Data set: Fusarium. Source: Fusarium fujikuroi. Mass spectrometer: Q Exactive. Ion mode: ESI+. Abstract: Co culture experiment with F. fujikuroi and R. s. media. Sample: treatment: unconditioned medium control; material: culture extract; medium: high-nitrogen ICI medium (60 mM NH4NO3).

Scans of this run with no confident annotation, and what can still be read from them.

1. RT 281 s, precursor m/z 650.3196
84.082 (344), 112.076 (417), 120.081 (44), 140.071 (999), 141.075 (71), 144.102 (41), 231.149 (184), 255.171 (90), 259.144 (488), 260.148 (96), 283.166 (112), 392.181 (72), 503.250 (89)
Small ions: 112.076 C6H10NO+, 84.082 C5H10N+.

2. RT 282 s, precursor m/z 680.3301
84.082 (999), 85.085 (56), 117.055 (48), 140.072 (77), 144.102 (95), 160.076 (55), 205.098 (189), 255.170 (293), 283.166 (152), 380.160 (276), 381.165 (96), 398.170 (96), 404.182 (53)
Small ions: 140.072 C7H10NO2+, 84.082 C5H10N+.

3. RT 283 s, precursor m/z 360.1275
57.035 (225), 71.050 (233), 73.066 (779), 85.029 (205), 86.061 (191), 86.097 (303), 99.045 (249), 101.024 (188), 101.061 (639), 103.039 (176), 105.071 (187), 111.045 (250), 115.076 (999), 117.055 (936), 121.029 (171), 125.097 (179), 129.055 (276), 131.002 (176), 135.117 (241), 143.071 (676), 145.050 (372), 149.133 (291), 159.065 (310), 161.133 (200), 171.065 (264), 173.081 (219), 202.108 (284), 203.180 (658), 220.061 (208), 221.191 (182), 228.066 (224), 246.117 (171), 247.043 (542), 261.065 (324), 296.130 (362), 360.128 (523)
Candidate ion formulas, none certain: C15H22NO9+ (83% of fragment height); C19H22NO4S+ (89% of fragment height). Small ions: 161.133 C12H17+, 149.133 C11H17+, 135.117 C10H15+, 125.097 C8H13O+, 117.055 C5H9O3+, 115.076 C6H11O2+, 105.071 C8H9+, 103.039 C4H7O3+, 101.061 C5H9O2+, 101.024 C4H5O3+, 99.045 C5H7O2+, 86.097 C5H12N+, 86.061 C4H8NO+, 85.029 C4H5O2+, 73.066 C4H9O+, 71.050 C4H7O+, 57.035 C3H5O+.

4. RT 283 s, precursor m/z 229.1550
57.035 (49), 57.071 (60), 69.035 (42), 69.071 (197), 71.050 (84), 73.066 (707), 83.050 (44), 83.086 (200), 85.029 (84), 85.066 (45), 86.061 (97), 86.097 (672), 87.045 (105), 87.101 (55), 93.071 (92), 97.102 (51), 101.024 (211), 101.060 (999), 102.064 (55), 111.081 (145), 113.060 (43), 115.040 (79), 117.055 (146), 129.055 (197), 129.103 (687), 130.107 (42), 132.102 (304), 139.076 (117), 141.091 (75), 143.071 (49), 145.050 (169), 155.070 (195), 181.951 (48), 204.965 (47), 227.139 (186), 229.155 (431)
Tentative composition C11H21N2O3+. Another ion of the same compound would help confirm this. Estimated probability 0.90.
Peak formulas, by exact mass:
  57.035: C3H5O+ loss of C8H16N2O2
  57.071: C4H9+ loss of C7H12N2O3
  69.035: C4H5O+ loss of C7H16N2O2
  69.071: C5H9+ loss of C6H12N2O3
  71.050: C4H7O+ loss of C7H14N2O2
  73.066: C4H9O+ loss of C7H12N2O2
  83.050: C5H7O+ loss of C6H14N2O2
  83.086: C6H11+ loss of C5H10N2O3
  85.029: C4H5O2+ loss of C7H16N2O
  85.066: C5H9O+ loss of C6H12N2O2
  86.061: C4H8NO+ loss of C7H13NO2
  86.097: C5H12N+ loss of C6H9NO3
  87.045: C4H7O2+ loss of C7H14N2O
  93.071: C7H9+ loss of C4H12N2O3
  97.102: C7H13+ loss of C4H8N2O3
  101.024: C4H5O3+ loss of C7H16N2
  101.060: C5H9O2+ loss of C6H12N2O
  111.081: C7H11O+ loss of C4H10N2O2
  113.060: C6H9O2+ loss of C5H12N2O
  115.040: C5H7O3+ loss of C6H14N2
  117.055: C5H9O3+ loss of C6H12N2
  129.055: C6H9O3+ loss of C5H12N2
  129.103: C6H13N2O+ loss of C5H8O2
  132.102: C6H14NO2+ loss of C5H7NO
  139.076: C8H11O2+ loss of C3H10N2O
  141.091: C8H13O2+ loss of C3H8N2O
  155.070: C8H11O3+ loss of C3H10N2
  229.155: precursor

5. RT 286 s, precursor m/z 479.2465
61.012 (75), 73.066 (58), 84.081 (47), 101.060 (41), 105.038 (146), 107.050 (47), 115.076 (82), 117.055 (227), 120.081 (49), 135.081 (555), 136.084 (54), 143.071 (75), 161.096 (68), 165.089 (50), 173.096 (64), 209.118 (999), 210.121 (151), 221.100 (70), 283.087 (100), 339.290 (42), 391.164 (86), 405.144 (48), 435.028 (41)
Small ions: 117.055 C5H9O3+, 73.066 C4H9O+.

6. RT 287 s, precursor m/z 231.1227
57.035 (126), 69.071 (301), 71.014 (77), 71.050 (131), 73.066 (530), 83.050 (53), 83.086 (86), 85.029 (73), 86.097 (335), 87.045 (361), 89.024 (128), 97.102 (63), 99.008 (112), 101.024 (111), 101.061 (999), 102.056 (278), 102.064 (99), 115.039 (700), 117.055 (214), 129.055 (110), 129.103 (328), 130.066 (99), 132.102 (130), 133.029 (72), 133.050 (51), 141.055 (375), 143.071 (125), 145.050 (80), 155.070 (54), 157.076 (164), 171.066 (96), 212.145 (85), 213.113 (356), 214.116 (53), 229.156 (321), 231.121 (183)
Mass differences fit H2O to 213.113, C6H10O5 to 69.071. Small ions: 157.076 C10H9N2+, 129.055 C6H9O3+, 117.055 C5H9O3+, 115.039 C5H7O3+, 101.061 C5H9O2+, 101.024 C4H5O3+, 99.008 C4H3O3+, 97.102 C7H13+, 89.024 C3H5O3+, 87.045 C4H7O2+, 86.097 C5H12N+, 85.029 C4H5O2+, 83.086 C6H11+, 83.050 C5H7O+, 73.066 C4H9O+, 71.050 C4H7O+, 71.014 C3H3O2+, 69.071 C5H9+, 57.035 C3H5O+.

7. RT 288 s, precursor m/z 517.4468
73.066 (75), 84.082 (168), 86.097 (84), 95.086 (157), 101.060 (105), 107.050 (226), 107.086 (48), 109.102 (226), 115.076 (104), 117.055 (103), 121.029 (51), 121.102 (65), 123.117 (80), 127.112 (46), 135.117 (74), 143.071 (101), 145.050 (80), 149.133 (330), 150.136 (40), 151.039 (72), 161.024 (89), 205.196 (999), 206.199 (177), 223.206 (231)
Small ions: 149.133 C11H17+, 135.117 C10H15+, 123.117 C9H15+, 121.102 C9H13+, 117.055 C5H9O3+, 115.076 C6H11O2+, 109.102 C8H13+, 107.050 C7H7O+, 101.060 C5H9O2+, 95.086 C7H11+, 86.097 C5H12N+, 84.082 C5H10N+.

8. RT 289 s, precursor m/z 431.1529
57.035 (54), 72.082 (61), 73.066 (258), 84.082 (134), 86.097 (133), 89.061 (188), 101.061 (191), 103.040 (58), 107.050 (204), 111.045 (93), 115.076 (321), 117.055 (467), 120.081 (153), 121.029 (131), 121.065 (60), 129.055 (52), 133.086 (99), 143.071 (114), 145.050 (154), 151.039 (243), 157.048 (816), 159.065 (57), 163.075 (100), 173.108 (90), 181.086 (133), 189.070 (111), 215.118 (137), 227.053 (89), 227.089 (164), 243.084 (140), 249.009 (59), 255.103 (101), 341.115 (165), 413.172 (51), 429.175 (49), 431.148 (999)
Mass differences fit C12H20O10 to 107.050. Small ions: 173.108 C11H13N2+, 129.055 C6H9O3+, 120.081 C8H10N+, 117.055 C5H9O3+, 115.076 C6H11O2+, 111.045 C6H7O2+, 107.050 C7H7O+, 103.040 C4H7O3+, 101.061 C5H9O2+, 89.061 C4H9O2+, 86.097 C5H12N+, 84.082 C5H10N+, 73.066 C4H9O+, 72.082 C4H10N+, 57.035 C3H5O+.
